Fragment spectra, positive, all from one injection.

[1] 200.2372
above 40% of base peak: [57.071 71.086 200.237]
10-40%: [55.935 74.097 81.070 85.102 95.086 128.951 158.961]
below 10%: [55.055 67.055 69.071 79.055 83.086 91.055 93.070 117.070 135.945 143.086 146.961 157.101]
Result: Likely formula C13H26 ([M+NH4]+, ion C13H30N+). RT = 2.7 min.
Peak formulas, by exact mass: 55.055 = C4H7+; 57.071 = C4H9+; 69.071 = C5H9+; 71.086 = C5H11+; 83.086 = C6H11+; 85.102 = C6H13+; 200.237 = C13H30N+ precursor

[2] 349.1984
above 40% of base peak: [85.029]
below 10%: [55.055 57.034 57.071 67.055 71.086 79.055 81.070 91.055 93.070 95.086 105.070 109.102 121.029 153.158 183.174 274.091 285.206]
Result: Best ion formula, uncertain: C18H30NaO5+. Another ion of the same compound would help confirm this. RT = 2.7 min.
Peak formulas, by exact mass: 85.029 = C4H5O2+

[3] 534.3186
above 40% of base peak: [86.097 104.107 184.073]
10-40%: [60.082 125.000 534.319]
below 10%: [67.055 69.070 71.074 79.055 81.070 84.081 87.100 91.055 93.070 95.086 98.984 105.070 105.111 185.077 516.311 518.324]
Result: Probably PC 18:2, C26H48NO8P, as [M+H]+. RT = 2.7 min.
Peak formulas, by exact mass: 60.082 = C3H10N+; 86.097 = C5H12N+; 98.984 = H4O4P+; 104.107 = C5H14NO+; 125.000 = C2H6O4P+; 184.073 = C5H15NO4P+; 534.319 = C26H49NO8P+ precursor

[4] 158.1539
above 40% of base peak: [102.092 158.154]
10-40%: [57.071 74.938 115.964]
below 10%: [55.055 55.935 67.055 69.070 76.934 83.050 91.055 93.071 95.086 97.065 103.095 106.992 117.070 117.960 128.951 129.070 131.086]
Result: Likely formula C9H19NO ([M+H]+, ion C9H20NO+). RT = 2.6 min.
Peak formulas, by exact mass: 55.055 = C4H7+; 57.071 = C4H9+; 69.070 = C5H9+ (loss of C4H11NO); 83.050 = C5H7O+ (loss of C4H13N); 95.086 = C7H11+ (loss of C2H9NO); 102.092 = C5H12NO+ (loss of C4H8); 158.154 = C9H20NO+ precursor

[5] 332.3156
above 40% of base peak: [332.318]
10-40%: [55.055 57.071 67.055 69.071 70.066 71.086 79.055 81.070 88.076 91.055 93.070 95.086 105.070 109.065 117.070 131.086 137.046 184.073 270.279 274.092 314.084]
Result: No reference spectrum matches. No formula scored well. Fragments with one fitting formula: 131.086 C10H11+, 117.070 C9H9+, 109.065 C7H9O+, 105.070 C8H9+, 95.086 C7H11+, 93.070 C7H9+, 91.055 C7H7+, 88.076 C4H10NO+, 81.070 C6H9+, 79.055 C6H7+, 71.086 C5H11+, 70.066 C4H8N+, 69.071 C5H9+, 67.055 C5H7+, 57.071 C4H9+, 55.055 C4H7+. RT = 2.7 min

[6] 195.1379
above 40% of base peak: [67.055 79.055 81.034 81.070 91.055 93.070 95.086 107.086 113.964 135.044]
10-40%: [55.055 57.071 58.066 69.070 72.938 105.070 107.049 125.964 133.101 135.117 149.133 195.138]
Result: Likely formula C12H18O2 ([M+H]+, ion C12H19O2+). RT = 2.7 min.
Peak formulas, by exact mass: 55.055 = C4H7+; 57.071 = C4H9+; 67.055 = C5H7+; 69.070 = C5H9+; 79.055 = C6H7+; 81.034 = C5H5O+; 81.070 = C6H9+; 91.055 = C7H7+; 93.070 = C7H9+; 95.086 = C7H11+; 105.070 = C8H9+ (loss of C4H10O2); 107.049 = C7H7O+ (loss of C5H12O); 107.086 = C8H11+ (loss of C4H8O2); 133.101 = C10H13+ (loss of C2H6O2); 135.117 = C10H15+ (loss of C2H4O2); 149.133 = C11H17+ (loss of CH2O2); 195.138 = C12H19O2+ precursor

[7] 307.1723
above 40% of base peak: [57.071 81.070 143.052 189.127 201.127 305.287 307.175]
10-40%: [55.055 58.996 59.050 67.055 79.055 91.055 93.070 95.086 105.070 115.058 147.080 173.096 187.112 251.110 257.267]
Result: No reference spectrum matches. No formula scored well. Neutral losses: C4H8 to 251.110. Fragments with one fitting formula: 105.070 C8H9+, 95.086 C7H11+, 93.070 C7H9+, 91.055 C7H7+, 81.070 C6H9+, 79.055 C6H7+, 67.055 C5H7+, 59.050 C3H7O+, 57.071 C4H9+, 55.055 C4H7+. RT = 2.7 min

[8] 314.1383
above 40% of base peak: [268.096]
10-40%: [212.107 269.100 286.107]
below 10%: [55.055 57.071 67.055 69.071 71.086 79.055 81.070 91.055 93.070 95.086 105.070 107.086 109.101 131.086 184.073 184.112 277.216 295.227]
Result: [M+H]+ of C18H19NO4, probably Coumarin 314, CCOC(=O)c1cc2cc3c4c(c2oc1=O)CCCN4CCC3. Likely class: Coumarins and derivatives. RT = 2.7 min.
Candidates for C18H19NO4 [M+H]+, with the chance of each: Coumarin 314, CCOC(=O)c1cc2cc3c4c(c2oc1=O)CCCN4CCC3 (0.84); none of these (0.16)
Peak formulas, by exact mass: 57.071 = C4H9+; 67.055 = C5H7+; 71.086 = C5H11+; 79.055 = C6H7+; 81.070 = C6H9+; 91.055 = C7H7+ benzyl/tropylium; 93.070 = C7H9+; 95.086 = C7H11+; 184.112 = C13H14N+; 212.107 = C14H14NO+; 268.096 = C16H14NO3+ (loss of C2H6O); 286.107 = C16H16NO4+ (loss of C2H4)

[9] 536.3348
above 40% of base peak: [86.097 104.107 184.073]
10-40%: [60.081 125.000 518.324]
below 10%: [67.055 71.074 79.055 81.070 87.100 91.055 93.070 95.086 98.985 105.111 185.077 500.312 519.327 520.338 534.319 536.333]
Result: Likely formula C26H50NO8P ([M+H]+, ion C26H51NO8P+). RT = 2.6 min.
Peak formulas, by exact mass: 60.081 = C3H10N+; 86.097 = C5H12N+; 98.985 = H4O4P+; 104.107 = C5H14NO+; 125.000 = C2H6O4P+; 184.073 = C5H15NO4P+; 518.324 = C26H49NO7P+ (loss of H2O); 536.333 = C26H51NO8P+ precursor

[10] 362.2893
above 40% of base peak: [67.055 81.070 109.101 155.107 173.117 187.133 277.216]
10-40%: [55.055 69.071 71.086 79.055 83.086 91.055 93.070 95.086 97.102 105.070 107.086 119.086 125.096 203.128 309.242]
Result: Likely formula C19H36O5 ([M+NH4]+, ion C19H40NO5+). Likely class: Fatty Acyls. RT = 2.7 min.
Peak formulas, by exact mass: 55.055 = C4H7+; 67.055 = C5H7+; 69.071 = C5H9+; 71.086 = C5H11+; 79.055 = C6H7+; 81.070 = C6H9+; 83.086 = C6H11+; 91.055 = C7H7+; 93.070 = C7H9+; 95.086 = C7H11+; 97.102 = C7H13+; 105.070 = C8H9+; 107.086 = C8H11+; 109.101 = C8H13+; 119.086 = C9H11+; 125.096 = C8H13O+; 155.107 = C9H15O2+; 173.117 = C9H17O3+; 187.133 = C10H19O3+; 203.128 = C10H19O4+; 277.216 = C18H29O2+ (loss of CH11NO3); 309.242 = C19H33O3+ (loss of 2 H2O + NH3)

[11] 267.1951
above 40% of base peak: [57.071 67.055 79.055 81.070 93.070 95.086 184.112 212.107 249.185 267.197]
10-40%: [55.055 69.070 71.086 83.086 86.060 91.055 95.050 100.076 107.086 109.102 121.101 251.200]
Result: Likely formula C16H26O3 ([M+H]+, ion C16H27O3+). RT = 2.7 min.
Peak formulas, by exact mass: 55.055 = C4H7+; 57.071 = C4H9+; 67.055 = C5H7+; 69.070 = C5H9+; 71.086 = C5H11+; 79.055 = C6H7+; 81.070 = C6H9+; 83.086 = C6H11+; 91.055 = C7H7+; 93.070 = C7H9+; 95.050 = C6H7O+; 95.086 = C7H11+; 107.086 = C8H11+; 109.102 = C8H13+; 121.101 = C9H13+; 249.185 = C16H25O2+ (loss of H2O); 267.197 = C16H27O3+ precursor

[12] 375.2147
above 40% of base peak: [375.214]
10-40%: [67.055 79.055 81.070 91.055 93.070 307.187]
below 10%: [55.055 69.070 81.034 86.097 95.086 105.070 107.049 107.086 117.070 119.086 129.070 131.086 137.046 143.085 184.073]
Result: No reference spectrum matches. No formula scored well. Fragments with one fitting formula: 143.085 C11H11+, 131.086 C10H11+, 129.070 C10H9+, 119.086 C9H11+, 117.070 C9H9+, 107.086 C8H11+, 107.049 C7H7O+, 105.070 C8H9+, 95.086 C7H11+, 93.070 C7H9+, 91.055 C7H7+, 86.097 C5H12N+, 81.070 C6H9+, 81.034 C5H5O+, 79.055 C6H7+, 69.070 C5H9+, 67.055 C5H7+, 55.055 C4H7+. RT = 2.7 min

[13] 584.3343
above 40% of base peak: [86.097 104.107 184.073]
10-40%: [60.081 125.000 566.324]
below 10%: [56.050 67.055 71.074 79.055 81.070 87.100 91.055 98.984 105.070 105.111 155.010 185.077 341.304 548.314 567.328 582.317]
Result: A weak lead: LPC 22:6;O, C30H50NO8P, [M+H]+. RT = 2.6 min.
Peak formulas, by exact mass: 60.081 = C3H10N+; 86.097 = C5H12N+; 98.984 = H4O4P+; 104.107 = C5H14NO+; 125.000 = C2H6O4P+; 184.073 = C5H15NO4P+; 566.324 = C30H49NO7P+ (loss of H2O)

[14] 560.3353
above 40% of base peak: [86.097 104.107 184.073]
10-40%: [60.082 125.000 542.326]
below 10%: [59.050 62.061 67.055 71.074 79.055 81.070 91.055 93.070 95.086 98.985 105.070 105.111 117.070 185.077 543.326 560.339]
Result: Likely formula C28H50NO8P ([M+H]+, ion C28H51NO8P+). RT = 2.7 min.
Peak formulas, by exact mass: 60.082 = C3H10N+; 67.055 = C5H7+; 79.055 = C6H7+; 81.070 = C6H9+; 86.097 = C5H12N+; 91.055 = C7H7+; 93.070 = C7H9+; 98.985 = H4O4P+; 104.107 = C5H14NO+; 105.070 = C8H9+; 125.000 = C2H6O4P+; 184.073 = C5H15NO4P+; 542.326 = C28H49NO7P+ (loss of H2O); 560.339 = C28H51NO8P+ precursor

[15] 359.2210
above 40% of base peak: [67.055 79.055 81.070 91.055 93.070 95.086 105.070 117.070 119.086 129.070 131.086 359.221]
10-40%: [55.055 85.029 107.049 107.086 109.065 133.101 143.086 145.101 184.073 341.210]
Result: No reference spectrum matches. No formula scored well. Fragments with one fitting formula: 145.101 C11H13+, 143.086 C11H11+, 133.101 C10H13+, 131.086 C10H11+, 129.070 C10H9+, 119.086 C9H11+, 117.070 C9H9+, 109.065 C7H9O+, 107.086 C8H11+, 107.049 C7H7O+, 105.070 C8H9+, 95.086 C7H11+, 93.070 C7H9+, 91.055 C7H7+, 85.029 C4H5O2+, 81.070 C6H9+, 79.055 C6H7+, 67.055 C5H7+, 55.055 C4H7+. RT = 2.7 min

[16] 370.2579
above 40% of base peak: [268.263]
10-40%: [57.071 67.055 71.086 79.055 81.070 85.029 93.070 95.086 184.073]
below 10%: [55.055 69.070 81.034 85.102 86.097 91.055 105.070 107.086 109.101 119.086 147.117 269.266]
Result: A weak lead: CAR 13:2;O, C20H35NO5, [M+H]+. A better scan would help confirm this. RT = 2.7 min.
Peak formulas, by exact mass: 55.055 = C4H7+; 57.071 = C4H9+; 67.055 = C5H7+; 69.070 = C5H9+; 71.086 = C5H11+; 79.055 = C6H7+; 81.034 = C5H5O+; 81.070 = C6H9+; 85.029 = C4H5O2+; 85.102 = C6H13+; 86.097 = C5H12N+; 91.055 = C7H7+; 93.070 = C7H9+; 95.086 = C7H11+; 105.070 = C8H9+; 107.086 = C8H11+; 109.101 = C8H13+; 119.086 = C9H11+; 147.117 = C11H15+; 184.073 = C9H12O4+•; 268.263 = C17H34NO+

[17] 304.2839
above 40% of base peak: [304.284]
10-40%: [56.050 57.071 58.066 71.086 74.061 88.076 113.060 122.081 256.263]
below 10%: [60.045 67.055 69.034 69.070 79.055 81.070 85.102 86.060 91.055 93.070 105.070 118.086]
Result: Composition C17H38NO3+; not identified further. Likely class: Organonitrogen compounds. A better scan would help confirm this. RT = 2.7 min.
Peak formulas, by exact mass: 56.050 = C3H6N+; 57.071 = C4H9+; 58.066 = C3H8N+; 60.045 = C2H6NO+; 67.055 = C5H7+; 69.034 = C4H5O+; 69.070 = C5H9+; 71.086 = C5H11+; 74.061 = C3H8NO+; 79.055 = C6H7+; 81.070 = C6H9+; 85.102 = C6H13+; 86.060 = C4H8NO+; 88.076 = C4H10NO+; 91.055 = C7H7+; 93.070 = C7H9+; 105.070 = C8H9+; 113.060 = C6H9O2+; 118.086 = C5H12NO2+; 122.081 = C4H12NO3+; 256.263 = C16H34NO+ (loss of CH4O2); 304.284 = C17H38NO3+ precursor

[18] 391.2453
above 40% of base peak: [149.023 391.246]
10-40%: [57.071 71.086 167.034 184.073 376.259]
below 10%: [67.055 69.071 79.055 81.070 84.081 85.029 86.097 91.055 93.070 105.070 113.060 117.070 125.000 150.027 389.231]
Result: Best ion formula, uncertain: C21H36NaO5+. Another ion of the same compound would help confirm this. RT = 2.7 min.
Peak formulas, by exact mass: 57.071 = C4H9+; 67.055 = C5H7+; 69.071 = C5H9+; 71.086 = C5H11+; 79.055 = C6H7+; 81.070 = C6H9+; 85.029 = C4H5O2+; 91.055 = C7H7+; 93.070 = C7H9+; 105.070 = C8H9+; 113.060 = C6H9O2+; 117.070 = C9H9+; 149.023 = C8H5O3+; 167.034 = C8H7O4+; 184.073 = C9H12O4+•; 391.246 = C21H36NaO5+ precursor

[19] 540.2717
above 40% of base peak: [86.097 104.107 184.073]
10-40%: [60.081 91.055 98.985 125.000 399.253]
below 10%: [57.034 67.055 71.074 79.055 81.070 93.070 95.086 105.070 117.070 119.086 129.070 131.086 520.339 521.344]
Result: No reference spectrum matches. Formula candidates: C27H43NO8P+, score 0.72. Top candidate: [M+H]+ of C27H42NO8P. If C27H43NO8P+: main product ions: 184.073 C5H15NO4P+, 131.086 C10H11+, 129.070 C10H9+, 125.000 C2H6O4P+, 119.086 C9H11+, 117.070 C9H9+, 105.070 C8H9+, 104.107 C5H14NO+, 98.985 H4O4P+, 95.086 C7H11+, 93.070 C7H9+, 91.055 C7H7+, 86.097 C5H12N+, 81.070 C6H9+, 79.055 C6H7+, 67.055 C5H7+, 60.081 C3H10N+, 57.034 C3H5O+. Neutral losses: C2H8NO4P to 399.253. RT = 2.7 min

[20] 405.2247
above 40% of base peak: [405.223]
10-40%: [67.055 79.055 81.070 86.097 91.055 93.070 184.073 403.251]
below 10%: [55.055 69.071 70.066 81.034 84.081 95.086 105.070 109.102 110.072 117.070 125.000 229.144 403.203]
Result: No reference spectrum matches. No formula scored well. Fragments with one fitting formula: 117.070 C9H9+, 110.072 C5H8N3+, 109.102 C8H13+, 105.070 C8H9+, 95.086 C7H11+, 93.070 C7H9+, 91.055 C7H7+, 86.097 C5H12N+, 84.081 C5H10N+, 81.070 C6H9+, 81.034 C5H5O+, 79.055 C6H7+, 70.066 C4H8N+, 69.071 C5H9+, 67.055 C5H7+, 55.055 C4H7+. RT = 2.7 min

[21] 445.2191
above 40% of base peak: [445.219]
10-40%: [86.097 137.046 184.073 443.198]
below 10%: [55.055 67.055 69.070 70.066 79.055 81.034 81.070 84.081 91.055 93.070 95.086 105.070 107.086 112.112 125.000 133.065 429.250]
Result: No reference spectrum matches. No formula scored well. Fragments with one fitting formula: 112.112 C7H14N+, 107.086 C8H11+, 105.070 C8H9+, 95.086 C7H11+, 93.070 C7H9+, 91.055 C7H7+, 86.097 C5H12N+, 84.081 C5H10N+, 81.070 C6H9+, 81.034 C5H5O+, 79.055 C6H7+, 70.066 C4H8N+, 69.070 C5H9+, 67.055 C5H7+, 55.055 C4H7+. RT = 2.7 min

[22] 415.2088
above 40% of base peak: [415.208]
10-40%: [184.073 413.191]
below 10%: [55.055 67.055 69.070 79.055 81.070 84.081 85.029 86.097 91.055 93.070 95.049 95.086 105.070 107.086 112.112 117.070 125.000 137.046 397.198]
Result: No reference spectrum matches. Formula candidates: C19H31N2O8+, score 0.19. Fragments with one fitting formula: 137.046 C5H5N4O+, 117.070 C9H9+, 112.112 C7H14N+, 107.086 C8H11+, 105.070 C8H9+, 95.086 C7H11+, 95.049 C6H7O+, 93.070 C7H9+, 91.055 C7H7+, 86.097 C5H12N+, 85.029 C4H5O2+, 84.081 C5H10N+, 81.070 C6H9+, 79.055 C6H7+, 69.070 C5H9+, 67.055 C5H7+, 55.055 C4H7+. RT = 2.6 min

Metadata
MS platform: Q Exactive
Preparation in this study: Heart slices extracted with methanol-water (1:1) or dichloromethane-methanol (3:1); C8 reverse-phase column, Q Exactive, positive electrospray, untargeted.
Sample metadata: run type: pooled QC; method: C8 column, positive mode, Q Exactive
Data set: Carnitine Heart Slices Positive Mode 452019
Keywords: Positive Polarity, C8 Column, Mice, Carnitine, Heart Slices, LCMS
